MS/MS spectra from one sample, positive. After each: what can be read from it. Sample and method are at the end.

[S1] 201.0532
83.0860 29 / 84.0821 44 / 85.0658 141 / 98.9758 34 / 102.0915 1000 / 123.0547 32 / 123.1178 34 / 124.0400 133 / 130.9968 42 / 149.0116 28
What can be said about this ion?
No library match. No confident formula. Small ions: 124.0400 C6H6NO2+. It comes off at 0.3 min.

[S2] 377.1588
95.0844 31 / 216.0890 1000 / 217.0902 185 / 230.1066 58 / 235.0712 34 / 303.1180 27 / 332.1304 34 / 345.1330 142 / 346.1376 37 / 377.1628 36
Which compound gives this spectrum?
C16H21N6O5+; most likely C16H20N6O5 as [M+H]+. No structure assigned. (p = 0.74). It comes off at 2.7 min.
Structure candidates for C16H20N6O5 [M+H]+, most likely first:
  COC(=O)NC(CCc1c(C)nc2n(C)c3nc[nH]c3c(=O)n12)C(=O)OC (0.48)
  none of these (0.52)

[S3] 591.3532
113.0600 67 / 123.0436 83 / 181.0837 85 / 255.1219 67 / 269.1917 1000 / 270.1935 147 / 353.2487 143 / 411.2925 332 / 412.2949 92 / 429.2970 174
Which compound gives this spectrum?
C33H51O9+; most likely C33H50O9 as [M+H]+. No structure assigned. Likely class: Steroids and steroid derivatives. (p = 0.72). It comes off at 4.2 min.

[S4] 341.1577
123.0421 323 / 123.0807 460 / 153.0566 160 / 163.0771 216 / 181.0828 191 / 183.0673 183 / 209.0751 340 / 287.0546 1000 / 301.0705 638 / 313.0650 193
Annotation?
Ion formula probably C15H26NaO7+. The call may need more than this one scan. Much of the strong signal is not assigned to this ion. It comes off at 5.0 min.

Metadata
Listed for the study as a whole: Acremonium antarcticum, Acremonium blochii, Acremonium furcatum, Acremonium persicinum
Mass spectrometer: impact HD
Study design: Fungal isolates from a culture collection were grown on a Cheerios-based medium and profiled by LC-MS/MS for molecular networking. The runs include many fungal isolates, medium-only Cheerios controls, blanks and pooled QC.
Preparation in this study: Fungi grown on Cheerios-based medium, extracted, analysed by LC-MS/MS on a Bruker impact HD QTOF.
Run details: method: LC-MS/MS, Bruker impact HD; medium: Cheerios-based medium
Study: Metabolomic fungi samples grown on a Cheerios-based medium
Keywords: Metabolomic, fungi, Microbes, Cheerios
